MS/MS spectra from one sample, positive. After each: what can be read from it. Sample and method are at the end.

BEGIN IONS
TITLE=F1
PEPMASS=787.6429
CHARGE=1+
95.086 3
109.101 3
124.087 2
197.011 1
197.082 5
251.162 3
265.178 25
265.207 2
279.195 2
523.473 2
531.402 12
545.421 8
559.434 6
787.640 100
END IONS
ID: Low-mass fragments fit 124.087 C6H10N3+, 109.101 C8H13+, 95.086 C7H11+. No formula scored well. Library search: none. Elutes at 808 s.

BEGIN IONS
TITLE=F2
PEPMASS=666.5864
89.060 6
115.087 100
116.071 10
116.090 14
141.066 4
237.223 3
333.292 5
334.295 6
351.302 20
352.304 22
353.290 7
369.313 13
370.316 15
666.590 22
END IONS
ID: Likely formula C40H76N2O5 ([M+H]+, ion C40H77N2O5+). The selected precursor is its M+1 isotope peak. Elutes at 809 s.

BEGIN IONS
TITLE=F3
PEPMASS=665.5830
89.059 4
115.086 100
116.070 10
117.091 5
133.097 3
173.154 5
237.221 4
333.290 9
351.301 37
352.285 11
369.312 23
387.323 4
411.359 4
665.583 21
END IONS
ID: Tentatively CCCCCCCCCC=CCCCCCCCC(=O)OC(CCCCCCCC)CCCCCCC(=O)NC(CCCN)C(=O)O or a related isomer (C40H76N2O5, [M+H]+). Elutes at 817 s.
Fragment ions: m/z 665.583 precursor; m/z 369.312 C21H41N2O3+; m/z 352.285 C21H38NO3+; m/z 351.301 C21H39N2O2+; m/z 333.290 C21H37N2O+; m/z 173.154 C10H21O2+; m/z 116.070 C5H10NO2+; m/z 115.086 C5H11N2O+
Chance of each structure for C40H76N2O5 [M+H]+: CCCCCCCCCCCCCC(CC(=O)NC(CCCN)C(=O)O)OC(=O)CCCCCCCCCC1CC1CCCCCC: 0.28; CCCCCCCCCC=CCCCCCCCC(=O)OC(CCCCCCCC)CCCCCCC(=O)NC(CCCN)C(=O)O: 0.15; not listed: 0.57

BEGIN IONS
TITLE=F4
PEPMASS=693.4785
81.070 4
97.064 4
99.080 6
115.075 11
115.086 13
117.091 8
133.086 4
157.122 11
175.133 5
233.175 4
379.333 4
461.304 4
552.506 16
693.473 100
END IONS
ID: Likely formula C34H70O12 ([M+Na]+, ion C34H70NaO12+). This ion alone may not settle the call. Elutes at 818 s.
Fragment ions: m/z 693.473 precursor; m/z 233.175 C12H25O4+; m/z 175.133 C9H19O3+; m/z 157.122 C9H17O2+; m/z 133.086 C6H13O3+; m/z 117.091 C6H13O2+; m/z 115.075 C6H11O2+; m/z 99.080 C6H11O+; m/z 97.064 C6H9O+; m/z 81.070 C6H9+

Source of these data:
Organism or sample type: Burkholderia
Acquired on: Orbitrap ID-X
Preparation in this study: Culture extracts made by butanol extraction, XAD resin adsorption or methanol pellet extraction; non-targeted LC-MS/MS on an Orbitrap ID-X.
Medium: M20
Method: Orbitrap ID-X LC-MS/MS
Extract: methanol pellet extraction
Title: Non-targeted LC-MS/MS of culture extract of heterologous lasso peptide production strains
